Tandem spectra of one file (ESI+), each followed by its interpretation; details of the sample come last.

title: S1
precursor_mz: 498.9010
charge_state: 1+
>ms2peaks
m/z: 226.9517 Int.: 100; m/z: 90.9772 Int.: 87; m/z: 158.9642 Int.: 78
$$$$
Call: Likely salt cluster ion: C7H3O10F6Na6+. RT 12.6 min.

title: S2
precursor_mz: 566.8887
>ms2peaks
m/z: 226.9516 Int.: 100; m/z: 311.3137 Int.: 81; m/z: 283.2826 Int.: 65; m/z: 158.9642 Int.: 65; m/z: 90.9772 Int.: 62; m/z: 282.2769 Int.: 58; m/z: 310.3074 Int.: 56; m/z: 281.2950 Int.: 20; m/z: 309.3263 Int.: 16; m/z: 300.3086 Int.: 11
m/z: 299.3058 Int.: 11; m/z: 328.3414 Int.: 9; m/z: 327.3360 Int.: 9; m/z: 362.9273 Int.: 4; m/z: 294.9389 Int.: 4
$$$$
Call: Likely salt cluster ion: C8O8F12Na5+. RT 12.8 min.

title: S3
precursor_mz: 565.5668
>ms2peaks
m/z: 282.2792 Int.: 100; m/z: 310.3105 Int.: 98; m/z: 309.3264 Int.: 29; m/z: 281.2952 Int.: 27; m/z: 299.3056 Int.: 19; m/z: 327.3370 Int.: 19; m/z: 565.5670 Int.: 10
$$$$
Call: Likely N-[2-(hexadecanoylamino)ethyl]octadecanamide, CCCCCCCCCCCCCCCCCC(=O)NCCNC(=O)CCCCCCCCCCCCCCC or a close isomer (C36H72N2O2, [M+H]+). RT 12.8 min.

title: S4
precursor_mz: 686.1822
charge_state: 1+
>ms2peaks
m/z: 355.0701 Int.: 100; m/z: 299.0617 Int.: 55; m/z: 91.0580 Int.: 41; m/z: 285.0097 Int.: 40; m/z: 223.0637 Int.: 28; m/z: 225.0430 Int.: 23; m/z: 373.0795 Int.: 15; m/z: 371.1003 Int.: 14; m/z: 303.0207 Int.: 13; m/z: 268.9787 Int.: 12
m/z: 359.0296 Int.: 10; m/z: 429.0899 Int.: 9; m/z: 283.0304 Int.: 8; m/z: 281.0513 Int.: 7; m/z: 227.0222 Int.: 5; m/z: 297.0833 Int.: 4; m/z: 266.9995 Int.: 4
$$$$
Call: Likely siloxane background ion. RT 12.9 min.

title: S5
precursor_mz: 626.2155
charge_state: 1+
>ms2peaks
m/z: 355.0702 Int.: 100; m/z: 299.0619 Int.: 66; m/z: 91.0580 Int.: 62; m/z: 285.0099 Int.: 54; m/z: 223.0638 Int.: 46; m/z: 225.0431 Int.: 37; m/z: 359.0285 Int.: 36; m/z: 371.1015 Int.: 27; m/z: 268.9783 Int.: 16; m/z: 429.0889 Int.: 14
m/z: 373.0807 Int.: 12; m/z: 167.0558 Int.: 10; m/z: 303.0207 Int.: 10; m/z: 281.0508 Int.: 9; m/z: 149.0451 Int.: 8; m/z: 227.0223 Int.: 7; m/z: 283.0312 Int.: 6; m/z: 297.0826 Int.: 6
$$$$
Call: Likely siloxane background ion. RT 12.9 min.

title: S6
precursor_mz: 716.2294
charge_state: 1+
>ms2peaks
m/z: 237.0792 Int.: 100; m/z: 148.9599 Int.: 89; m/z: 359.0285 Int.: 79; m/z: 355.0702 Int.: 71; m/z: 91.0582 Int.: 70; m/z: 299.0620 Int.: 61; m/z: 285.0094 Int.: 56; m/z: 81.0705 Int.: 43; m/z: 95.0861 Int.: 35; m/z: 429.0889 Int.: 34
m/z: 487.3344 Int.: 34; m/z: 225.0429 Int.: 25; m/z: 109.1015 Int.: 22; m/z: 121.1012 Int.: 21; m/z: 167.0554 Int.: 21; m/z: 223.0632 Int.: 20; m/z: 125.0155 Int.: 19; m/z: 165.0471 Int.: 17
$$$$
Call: Likely siloxane background ion. This scan alone may not settle the call. RT 13.0 min.

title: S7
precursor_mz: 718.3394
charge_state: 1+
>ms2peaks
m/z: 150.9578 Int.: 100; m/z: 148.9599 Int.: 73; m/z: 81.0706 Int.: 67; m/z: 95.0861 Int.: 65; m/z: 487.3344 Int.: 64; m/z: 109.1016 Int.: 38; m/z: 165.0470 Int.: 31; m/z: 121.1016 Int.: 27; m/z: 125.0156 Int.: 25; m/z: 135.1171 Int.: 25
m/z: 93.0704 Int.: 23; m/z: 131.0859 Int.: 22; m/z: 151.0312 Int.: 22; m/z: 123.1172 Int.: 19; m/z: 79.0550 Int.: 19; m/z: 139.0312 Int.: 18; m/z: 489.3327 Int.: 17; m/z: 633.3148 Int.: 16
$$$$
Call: Small ions: 135.1171 C10H15+, 121.1016 C9H13+, 109.1016 C8H13+, 95.0861 C7H11+, 81.0706 C6H9+. Formula: undetermined. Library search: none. RT 13.0 min.

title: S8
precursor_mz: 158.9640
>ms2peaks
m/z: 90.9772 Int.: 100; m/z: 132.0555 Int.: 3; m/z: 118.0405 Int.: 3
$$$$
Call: Likely inorganic or metal-containing ion. This scan alone may not settle the call. RT 13.0 min.

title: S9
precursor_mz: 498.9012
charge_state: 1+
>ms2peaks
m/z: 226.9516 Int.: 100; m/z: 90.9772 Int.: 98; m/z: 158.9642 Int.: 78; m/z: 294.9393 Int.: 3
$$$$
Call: Likely salt cluster ion: C7H3O10F6Na6+. RT 13.0 min.

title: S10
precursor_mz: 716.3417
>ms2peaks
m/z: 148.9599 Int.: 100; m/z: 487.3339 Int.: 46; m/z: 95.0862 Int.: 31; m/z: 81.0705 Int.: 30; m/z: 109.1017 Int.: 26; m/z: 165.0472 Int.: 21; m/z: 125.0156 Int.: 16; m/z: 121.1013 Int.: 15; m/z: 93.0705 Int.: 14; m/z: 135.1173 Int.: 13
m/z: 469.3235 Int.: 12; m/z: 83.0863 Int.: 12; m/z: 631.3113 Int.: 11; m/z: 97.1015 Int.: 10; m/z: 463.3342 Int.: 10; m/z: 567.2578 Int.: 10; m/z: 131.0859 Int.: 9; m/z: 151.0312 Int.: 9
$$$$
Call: Small ions: 121.1013 C9H13+, 109.1017 C8H13+, 95.0862 C7H11+, 93.0705 C7H9+, 81.0705 C6H9+. Formula: undetermined. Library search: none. RT 13.0 min.

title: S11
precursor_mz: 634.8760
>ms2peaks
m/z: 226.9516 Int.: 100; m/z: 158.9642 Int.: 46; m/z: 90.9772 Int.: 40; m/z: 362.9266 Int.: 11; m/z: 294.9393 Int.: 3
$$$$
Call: Likely inorganic or metal-containing ion. RT 13.1 min.

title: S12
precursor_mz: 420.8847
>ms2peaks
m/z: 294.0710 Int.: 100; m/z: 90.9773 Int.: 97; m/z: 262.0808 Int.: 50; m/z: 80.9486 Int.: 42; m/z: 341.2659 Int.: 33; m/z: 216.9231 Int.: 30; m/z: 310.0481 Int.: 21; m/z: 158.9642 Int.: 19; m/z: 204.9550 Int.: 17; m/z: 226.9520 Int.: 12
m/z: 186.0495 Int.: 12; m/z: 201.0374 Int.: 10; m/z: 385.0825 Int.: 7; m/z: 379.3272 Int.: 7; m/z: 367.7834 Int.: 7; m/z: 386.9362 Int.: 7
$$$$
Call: Likely salt cluster ion: C5H5O10ClNa7+. RT 13.1 min.

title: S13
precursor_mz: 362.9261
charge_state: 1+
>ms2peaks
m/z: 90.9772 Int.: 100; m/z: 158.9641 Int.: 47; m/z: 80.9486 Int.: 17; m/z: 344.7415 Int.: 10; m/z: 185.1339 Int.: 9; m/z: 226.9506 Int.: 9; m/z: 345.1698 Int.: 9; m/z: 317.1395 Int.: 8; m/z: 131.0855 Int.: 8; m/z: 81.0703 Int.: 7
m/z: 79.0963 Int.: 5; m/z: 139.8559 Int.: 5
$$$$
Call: Likely inorganic or metal-containing ion. RT 13.1 min.

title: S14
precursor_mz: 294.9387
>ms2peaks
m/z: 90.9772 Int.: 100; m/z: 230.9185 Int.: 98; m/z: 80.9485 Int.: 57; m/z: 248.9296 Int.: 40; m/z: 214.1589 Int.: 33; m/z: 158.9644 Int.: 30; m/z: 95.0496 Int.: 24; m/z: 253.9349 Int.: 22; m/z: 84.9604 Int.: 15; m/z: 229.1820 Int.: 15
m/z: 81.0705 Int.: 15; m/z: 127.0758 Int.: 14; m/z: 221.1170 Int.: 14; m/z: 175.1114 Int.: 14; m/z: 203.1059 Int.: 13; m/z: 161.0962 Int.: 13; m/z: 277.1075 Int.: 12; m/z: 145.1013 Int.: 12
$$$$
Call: Likely inorganic or metal-containing ion. This scan alone may not settle the call. RT 13.1 min.

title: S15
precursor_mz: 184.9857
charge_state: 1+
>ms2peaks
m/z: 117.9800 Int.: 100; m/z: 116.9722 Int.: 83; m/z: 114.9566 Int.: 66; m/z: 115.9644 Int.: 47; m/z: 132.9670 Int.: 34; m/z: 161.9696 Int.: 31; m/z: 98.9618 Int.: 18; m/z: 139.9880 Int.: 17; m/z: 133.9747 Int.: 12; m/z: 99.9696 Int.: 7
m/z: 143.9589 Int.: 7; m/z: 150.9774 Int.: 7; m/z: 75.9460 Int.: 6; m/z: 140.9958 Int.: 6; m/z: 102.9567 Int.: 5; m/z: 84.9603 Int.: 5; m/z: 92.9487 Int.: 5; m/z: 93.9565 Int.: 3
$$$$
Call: Likely inorganic or metal-containing ion. RT 13.1 min.

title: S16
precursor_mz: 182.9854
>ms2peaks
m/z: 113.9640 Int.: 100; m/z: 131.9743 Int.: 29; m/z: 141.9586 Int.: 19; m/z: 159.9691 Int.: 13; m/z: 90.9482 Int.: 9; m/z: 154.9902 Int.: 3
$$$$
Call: Likely inorganic or metal-containing ion. RT 13.1 min.

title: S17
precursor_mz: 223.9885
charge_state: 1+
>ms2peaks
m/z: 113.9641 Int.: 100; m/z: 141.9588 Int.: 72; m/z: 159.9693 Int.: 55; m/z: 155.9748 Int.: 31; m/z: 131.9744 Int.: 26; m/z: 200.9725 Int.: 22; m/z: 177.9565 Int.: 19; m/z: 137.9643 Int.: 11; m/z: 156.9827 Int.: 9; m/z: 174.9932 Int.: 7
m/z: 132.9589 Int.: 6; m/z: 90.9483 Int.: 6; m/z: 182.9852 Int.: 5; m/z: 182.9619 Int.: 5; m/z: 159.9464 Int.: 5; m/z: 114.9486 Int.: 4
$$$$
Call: Likely inorganic or metal-containing ion. RT 13.1 min.

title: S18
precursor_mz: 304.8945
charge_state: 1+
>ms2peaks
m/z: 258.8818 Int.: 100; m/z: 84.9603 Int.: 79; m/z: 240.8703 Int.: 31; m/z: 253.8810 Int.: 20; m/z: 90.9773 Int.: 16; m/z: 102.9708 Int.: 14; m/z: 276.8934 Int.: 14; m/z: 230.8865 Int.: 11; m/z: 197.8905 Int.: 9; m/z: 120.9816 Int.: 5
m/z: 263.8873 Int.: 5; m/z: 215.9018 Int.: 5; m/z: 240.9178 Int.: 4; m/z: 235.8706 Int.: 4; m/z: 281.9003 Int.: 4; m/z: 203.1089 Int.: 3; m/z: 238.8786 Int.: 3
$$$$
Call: Likely inorganic or metal-containing ion. RT 13.1 min.

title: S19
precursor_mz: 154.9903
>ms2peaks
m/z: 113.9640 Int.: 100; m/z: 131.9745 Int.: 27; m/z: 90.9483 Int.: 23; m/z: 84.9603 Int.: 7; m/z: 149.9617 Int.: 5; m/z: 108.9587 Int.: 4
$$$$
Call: Likely inorganic or metal-containing ion. RT 13.1 min.

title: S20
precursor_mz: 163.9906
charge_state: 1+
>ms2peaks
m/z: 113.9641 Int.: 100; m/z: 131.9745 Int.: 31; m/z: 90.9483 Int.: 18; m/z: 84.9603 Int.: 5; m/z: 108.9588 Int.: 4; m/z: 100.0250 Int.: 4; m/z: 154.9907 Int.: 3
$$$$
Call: Likely inorganic or metal-containing ion. RT 13.1 min.

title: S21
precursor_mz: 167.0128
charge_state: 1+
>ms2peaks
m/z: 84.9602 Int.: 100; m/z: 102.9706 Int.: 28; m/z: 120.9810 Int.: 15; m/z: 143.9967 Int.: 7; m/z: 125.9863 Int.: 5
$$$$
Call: Likely inorganic or metal-containing ion. RT 13.1 min.

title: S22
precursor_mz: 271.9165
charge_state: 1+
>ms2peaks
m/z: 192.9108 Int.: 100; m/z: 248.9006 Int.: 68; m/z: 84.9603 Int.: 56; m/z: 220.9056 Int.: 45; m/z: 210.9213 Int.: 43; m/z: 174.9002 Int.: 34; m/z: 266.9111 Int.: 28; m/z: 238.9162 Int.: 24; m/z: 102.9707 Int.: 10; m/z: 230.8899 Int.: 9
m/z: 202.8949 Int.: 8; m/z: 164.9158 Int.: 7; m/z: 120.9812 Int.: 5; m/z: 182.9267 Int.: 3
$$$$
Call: Likely inorganic or metal-containing ion. RT 13.1 min.

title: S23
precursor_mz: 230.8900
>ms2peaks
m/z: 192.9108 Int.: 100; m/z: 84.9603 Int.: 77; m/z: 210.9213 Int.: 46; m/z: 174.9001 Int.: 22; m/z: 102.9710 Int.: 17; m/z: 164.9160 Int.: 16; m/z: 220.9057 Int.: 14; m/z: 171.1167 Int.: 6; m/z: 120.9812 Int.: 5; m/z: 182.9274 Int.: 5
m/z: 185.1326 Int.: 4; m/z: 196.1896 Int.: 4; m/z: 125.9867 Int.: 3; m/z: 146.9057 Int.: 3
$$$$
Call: Likely inorganic or metal-containing ion. RT 13.1 min.

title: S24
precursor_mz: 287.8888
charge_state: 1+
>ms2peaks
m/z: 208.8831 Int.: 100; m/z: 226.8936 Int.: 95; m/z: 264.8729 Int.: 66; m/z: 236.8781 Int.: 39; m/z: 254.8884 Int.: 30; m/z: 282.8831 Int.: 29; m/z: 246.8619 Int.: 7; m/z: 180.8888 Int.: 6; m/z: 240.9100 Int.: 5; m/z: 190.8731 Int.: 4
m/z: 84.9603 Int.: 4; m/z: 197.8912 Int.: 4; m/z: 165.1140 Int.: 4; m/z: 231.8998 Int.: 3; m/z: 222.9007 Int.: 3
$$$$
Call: Likely inorganic or metal-containing ion. RT 13.1 min.

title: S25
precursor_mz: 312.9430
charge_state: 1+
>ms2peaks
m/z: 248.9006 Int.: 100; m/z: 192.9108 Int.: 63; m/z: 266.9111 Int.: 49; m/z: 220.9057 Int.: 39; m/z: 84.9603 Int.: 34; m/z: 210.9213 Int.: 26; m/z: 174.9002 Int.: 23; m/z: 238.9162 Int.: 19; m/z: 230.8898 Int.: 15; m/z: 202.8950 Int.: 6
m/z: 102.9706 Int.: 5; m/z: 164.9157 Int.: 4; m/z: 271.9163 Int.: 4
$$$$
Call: Likely inorganic or metal-containing ion. RT 13.1 min.

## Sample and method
Source given for the study: environmental samples
MS platform: Q Exactive
Study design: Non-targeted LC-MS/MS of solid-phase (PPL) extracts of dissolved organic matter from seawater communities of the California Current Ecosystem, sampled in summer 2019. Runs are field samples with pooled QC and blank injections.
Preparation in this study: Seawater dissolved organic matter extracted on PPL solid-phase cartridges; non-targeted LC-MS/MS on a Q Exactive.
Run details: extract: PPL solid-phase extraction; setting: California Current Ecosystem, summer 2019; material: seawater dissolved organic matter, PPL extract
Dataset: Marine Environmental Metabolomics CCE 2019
